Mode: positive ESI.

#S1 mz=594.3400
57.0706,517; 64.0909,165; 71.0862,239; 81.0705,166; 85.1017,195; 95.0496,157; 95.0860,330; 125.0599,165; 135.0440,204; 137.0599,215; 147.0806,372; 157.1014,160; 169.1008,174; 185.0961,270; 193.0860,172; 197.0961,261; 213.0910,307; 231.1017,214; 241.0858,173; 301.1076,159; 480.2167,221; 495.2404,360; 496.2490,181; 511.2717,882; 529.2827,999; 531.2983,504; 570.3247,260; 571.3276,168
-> Fragments with one fitting formula: 169.1008 C13H13+, 157.1014 C12H13+, 125.0599 C7H9O2+, 95.0860 C7H11+, 95.0496 C6H7O+, 85.1017 C6H13+, 81.0705 C6H9+, 71.0862 C5H11+. Formula: undetermined. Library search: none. Observed at 6.9 min.

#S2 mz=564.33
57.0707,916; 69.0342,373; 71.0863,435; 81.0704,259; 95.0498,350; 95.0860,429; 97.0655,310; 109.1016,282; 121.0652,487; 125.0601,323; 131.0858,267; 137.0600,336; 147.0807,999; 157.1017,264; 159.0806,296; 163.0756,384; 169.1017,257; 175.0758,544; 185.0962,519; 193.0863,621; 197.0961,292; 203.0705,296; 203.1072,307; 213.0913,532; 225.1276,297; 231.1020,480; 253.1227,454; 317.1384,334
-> Fragments with one fitting formula: 169.1017 C13H13+, 157.1017 C12H13+, 137.0600 C8H9O2+, 131.0858 C10H11+, 125.0601 C7H9O2+, 121.0652 C8H9O+, 109.1016 C8H13+, 97.0655 C6H9O+, 95.0860 C7H11+, 95.0498 C6H7O+, 81.0704 C6H9+. Formula: undetermined. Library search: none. Observed at 6.8 min.

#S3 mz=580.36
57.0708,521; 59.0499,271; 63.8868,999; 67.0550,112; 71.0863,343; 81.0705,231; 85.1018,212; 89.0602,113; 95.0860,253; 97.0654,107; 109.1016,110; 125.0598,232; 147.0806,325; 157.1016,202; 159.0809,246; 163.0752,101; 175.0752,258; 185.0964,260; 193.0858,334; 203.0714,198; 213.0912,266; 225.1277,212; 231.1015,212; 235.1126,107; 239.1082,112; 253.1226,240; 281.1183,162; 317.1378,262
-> Fragments with one fitting formula: 157.1016 C12H13+, 125.0598 C7H9O2+, 109.1016 C8H13+, 97.0654 C6H9O+, 95.0860 C7H11+, 89.0602 C4H9O2+, 85.1018 C6H13+, 81.0705 C6H9+. Formula: undetermined. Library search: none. Observed at 6.8 min.

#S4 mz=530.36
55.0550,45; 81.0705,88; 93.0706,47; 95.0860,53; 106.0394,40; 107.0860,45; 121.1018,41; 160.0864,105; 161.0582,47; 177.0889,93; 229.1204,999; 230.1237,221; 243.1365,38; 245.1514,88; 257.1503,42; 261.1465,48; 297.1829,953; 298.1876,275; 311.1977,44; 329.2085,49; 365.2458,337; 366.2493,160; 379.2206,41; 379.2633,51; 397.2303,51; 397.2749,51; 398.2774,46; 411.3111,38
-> Fragments with one fitting formula: 95.0860 C7H11+, 81.0705 C6H9+. Formula: undetermined. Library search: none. Observed at 7.0 min.

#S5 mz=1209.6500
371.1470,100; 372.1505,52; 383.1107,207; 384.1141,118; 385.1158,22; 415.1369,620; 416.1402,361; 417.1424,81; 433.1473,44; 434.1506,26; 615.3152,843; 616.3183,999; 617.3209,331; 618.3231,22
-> Ion formula probably C66H88N8NaO12+. The selected precursor is its M+2 isotope peak. Observed at 6.8 min.

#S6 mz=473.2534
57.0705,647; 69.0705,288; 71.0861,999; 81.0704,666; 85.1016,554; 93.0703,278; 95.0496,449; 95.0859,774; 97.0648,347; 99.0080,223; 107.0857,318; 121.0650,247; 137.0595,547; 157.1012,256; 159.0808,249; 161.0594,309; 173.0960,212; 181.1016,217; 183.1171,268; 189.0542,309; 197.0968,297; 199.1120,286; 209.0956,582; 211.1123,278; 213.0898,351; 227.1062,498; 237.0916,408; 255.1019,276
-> Fragments with one fitting formula: 157.1012 C12H13+, 121.0650 C8H9O+, 107.0857 C8H11+, 99.0080 C4H3O3+, 97.0648 C6H9O+, 95.0859 C7H11+, 95.0496 C6H7O+, 93.0703 C7H9+, 85.1016 C6H13+, 81.0704 C6H9+, 71.0861 C5H11+, 69.0705 C5H9+, 57.0705 C4H9+. Formula: undetermined. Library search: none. Observed at 6.9 min.

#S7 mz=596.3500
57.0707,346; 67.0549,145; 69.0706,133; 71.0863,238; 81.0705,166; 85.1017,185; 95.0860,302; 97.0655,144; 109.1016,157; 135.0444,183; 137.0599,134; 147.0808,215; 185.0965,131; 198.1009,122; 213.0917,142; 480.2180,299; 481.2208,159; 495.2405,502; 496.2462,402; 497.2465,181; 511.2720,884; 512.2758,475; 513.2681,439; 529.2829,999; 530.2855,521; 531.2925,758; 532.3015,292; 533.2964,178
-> Fragments with one fitting formula: 109.1016 C8H13+, 97.0655 C6H9O+, 95.0860 C7H11+, 85.1017 C6H13+, 81.0705 C6H9+, 67.0549 C5H7+. Formula: undetermined. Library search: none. Observed at 6.9 min.

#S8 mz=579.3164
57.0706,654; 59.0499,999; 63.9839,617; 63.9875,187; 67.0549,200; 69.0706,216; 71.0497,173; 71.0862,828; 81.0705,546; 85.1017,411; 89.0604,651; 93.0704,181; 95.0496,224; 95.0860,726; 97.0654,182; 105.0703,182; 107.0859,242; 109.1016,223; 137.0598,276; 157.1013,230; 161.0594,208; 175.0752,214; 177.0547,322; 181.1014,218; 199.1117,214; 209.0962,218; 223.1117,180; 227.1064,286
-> Fragments with one fitting formula: 157.1013 C12H13+, 109.1016 C8H13+, 107.0859 C8H11+, 105.0703 C8H9+, 97.0654 C6H9O+, 95.0860 C7H11+, 95.0496 C6H7O+, 93.0704 C7H9+, 89.0604 C4H9O2+, 85.1017 C6H13+, 81.0705 C6H9+, 71.0862 C5H11+, 71.0497 C4H7O+, 69.0706 C5H9+, 67.0549 C5H7+. Formula: undetermined. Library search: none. Observed at 6.9 min.

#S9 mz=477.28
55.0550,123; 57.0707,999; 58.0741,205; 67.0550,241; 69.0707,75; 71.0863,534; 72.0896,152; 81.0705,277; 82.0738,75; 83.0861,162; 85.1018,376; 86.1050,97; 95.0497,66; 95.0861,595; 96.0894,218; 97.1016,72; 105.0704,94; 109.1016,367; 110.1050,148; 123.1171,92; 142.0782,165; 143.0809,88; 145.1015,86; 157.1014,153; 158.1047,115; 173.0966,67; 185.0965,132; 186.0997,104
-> Fragments with one fitting formula: 157.1014 C12H13+, 145.1015 C11H13+, 123.1171 C9H15+, 109.1016 C8H13+, 105.0704 C8H9+, 97.1016 C7H13+, 95.0861 C7H11+, 95.0497 C6H7O+, 85.1018 C6H13+, 83.0861 C6H11+, 81.0705 C6H9+. Formula: undetermined. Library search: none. Observed at 6.9 min.

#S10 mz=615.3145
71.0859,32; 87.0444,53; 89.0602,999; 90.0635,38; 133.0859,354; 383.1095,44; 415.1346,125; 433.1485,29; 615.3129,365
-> Fragments with one fitting formula: 133.0859 C6H13O3+, 89.0602 C4H9O2+, 87.0444 C4H7O2+. Formula: undetermined. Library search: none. Observed at 7.0 min.

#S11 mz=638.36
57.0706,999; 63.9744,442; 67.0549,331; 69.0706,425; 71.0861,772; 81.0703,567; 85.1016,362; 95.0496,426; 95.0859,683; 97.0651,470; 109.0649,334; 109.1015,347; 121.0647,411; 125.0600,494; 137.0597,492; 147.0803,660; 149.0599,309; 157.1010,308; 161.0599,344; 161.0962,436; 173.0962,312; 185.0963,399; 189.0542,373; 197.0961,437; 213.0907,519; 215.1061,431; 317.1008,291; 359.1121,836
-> Fragments with one fitting formula: 157.1010 C12H13+, 125.0600 C7H9O2+, 121.0647 C8H9O+, 109.1015 C8H13+, 109.0649 C7H9O+, 97.0651 C6H9O+, 95.0859 C7H11+, 95.0496 C6H7O+, 85.1016 C6H13+, 81.0703 C6H9+, 71.0861 C5H11+, 69.0706 C5H9+, 67.0549 C5H7+. Formula: undetermined. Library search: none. Observed at 7.0 min.

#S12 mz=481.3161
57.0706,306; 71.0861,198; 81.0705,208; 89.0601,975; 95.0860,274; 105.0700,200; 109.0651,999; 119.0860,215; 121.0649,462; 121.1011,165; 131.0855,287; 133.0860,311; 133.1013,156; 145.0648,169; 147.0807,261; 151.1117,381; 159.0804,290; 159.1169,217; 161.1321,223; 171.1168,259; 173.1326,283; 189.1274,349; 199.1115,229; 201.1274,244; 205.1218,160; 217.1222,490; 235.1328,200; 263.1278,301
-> Fragments with one fitting formula: 173.1326 C13H17+, 171.1168 C13H15+, 159.1169 C12H15+, 151.1117 C10H15O+, 133.1013 C10H13+, 133.0860 C6H13O3+, 131.0855 C10H11+, 121.1011 C9H13+, 121.0649 C8H9O+, 119.0860 C9H11+, 109.0651 C7H9O+, 105.0700 C8H9+, 95.0860 C7H11+, 89.0601 C4H9O2+, 81.0705 C6H9+, 71.0861 C5H11+. Formula: undetermined. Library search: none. Observed at 7.0 min.

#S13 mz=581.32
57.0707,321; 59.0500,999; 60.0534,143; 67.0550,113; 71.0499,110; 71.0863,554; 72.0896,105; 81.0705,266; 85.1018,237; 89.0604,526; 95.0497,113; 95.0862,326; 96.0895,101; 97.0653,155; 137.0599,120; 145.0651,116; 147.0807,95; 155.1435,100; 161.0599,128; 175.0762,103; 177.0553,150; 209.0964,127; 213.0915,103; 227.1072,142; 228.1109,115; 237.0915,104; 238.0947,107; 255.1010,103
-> Fragments with one fitting formula: 155.1435 C10H19O+, 97.0653 C6H9O+, 95.0862 C7H11+, 95.0497 C6H7O+, 89.0604 C4H9O2+, 85.1018 C6H13+, 81.0705 C6H9+. Formula: undetermined. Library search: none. Observed at 6.8 min.

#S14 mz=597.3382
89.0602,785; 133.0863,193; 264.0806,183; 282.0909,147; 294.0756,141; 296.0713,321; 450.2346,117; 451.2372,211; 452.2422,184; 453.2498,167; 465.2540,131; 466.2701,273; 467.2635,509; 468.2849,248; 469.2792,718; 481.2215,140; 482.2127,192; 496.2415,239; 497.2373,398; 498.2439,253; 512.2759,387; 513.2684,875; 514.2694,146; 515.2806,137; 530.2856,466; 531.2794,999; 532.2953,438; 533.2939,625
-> Fragments with one fitting formula: 133.0863 C6H13O3+, 89.0602 C4H9O2+. Formula: undetermined. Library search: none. Observed at 7.0 min.

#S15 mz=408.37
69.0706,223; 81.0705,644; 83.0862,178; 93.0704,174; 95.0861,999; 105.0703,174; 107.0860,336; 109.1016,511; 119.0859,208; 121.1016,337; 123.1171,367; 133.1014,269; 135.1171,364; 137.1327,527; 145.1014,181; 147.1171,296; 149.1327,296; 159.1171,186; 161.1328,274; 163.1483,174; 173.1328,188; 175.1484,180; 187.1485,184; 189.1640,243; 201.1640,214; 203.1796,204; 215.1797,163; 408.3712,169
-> The ion is C30H47+. The selected precursor is its M+1 isotope peak. Observed at 6.9 min.

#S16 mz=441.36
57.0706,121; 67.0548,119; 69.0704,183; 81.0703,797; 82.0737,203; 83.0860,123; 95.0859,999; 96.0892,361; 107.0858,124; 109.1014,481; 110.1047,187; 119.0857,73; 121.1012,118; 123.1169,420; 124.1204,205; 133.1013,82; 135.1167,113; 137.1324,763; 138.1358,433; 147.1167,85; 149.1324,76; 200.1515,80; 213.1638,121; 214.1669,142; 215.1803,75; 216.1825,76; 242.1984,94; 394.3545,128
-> Fragments with one fitting formula: 149.1324 C11H17+, 147.1167 C11H15+, 137.1324 C10H17+, 135.1167 C10H15+, 133.1013 C10H13+, 123.1169 C9H15+, 121.1012 C9H13+, 119.0857 C9H11+, 109.1014 C8H13+, 107.0858 C8H11+, 95.0859 C7H11+, 83.0860 C6H11+, 81.0703 C6H9+, 69.0704 C5H9+, 67.0548 C5H7+. Formula: undetermined. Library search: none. Observed at 6.9 min.

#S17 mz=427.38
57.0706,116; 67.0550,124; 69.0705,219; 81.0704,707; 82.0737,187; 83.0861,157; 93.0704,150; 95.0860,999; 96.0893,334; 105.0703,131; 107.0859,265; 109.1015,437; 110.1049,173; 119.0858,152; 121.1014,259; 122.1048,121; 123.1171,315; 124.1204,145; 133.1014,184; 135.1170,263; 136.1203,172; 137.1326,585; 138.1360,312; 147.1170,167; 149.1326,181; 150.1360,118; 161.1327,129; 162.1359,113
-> Fragments with one fitting formula: 161.1327 C12H17+, 149.1326 C11H17+, 147.1170 C11H15+, 137.1326 C10H17+, 135.1170 C10H15+, 133.1014 C10H13+, 123.1171 C9H15+, 121.1014 C9H13+, 119.0858 C9H11+, 109.1015 C8H13+, 107.0859 C8H11+, 105.0703 C8H9+, 95.0860 C7H11+, 93.0704 C7H9+, 83.0861 C6H11+, 81.0704 C6H9+, 69.0705 C5H9+. Formula: undetermined. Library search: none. Observed at 6.9 min.

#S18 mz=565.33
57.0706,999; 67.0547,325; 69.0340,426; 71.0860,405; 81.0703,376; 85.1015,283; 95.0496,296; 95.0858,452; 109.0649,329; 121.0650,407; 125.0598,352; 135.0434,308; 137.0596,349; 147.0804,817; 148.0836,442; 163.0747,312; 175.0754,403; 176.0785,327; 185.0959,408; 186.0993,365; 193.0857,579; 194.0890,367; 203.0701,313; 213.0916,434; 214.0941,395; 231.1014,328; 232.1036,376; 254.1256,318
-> Fragments with one fitting formula: 125.0598 C7H9O2+, 121.0650 C8H9O+, 109.0649 C7H9O+, 95.0858 C7H11+, 95.0496 C6H7O+, 85.1015 C6H13+, 81.0703 C6H9+, 71.0860 C5H11+, 69.0340 C4H5O+, 67.0547 C5H7+. Formula: undetermined. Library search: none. Observed at 6.9 min.

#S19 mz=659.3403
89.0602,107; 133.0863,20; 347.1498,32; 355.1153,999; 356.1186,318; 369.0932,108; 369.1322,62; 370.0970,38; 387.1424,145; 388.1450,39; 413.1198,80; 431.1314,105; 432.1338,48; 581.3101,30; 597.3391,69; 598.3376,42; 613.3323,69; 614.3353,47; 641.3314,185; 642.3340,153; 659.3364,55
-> Fragments with one fitting formula: 89.0602 C4H9O2+. Formula: undetermined. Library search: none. Observed at 7.0 min.

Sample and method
Source: Euphorbiaceae
MS platform: Q-Exactive Plus
Preparation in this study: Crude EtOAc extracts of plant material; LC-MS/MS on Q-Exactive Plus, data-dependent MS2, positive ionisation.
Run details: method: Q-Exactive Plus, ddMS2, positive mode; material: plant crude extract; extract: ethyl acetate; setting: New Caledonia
Data set: New Caledonian Euphorbiaceae part2
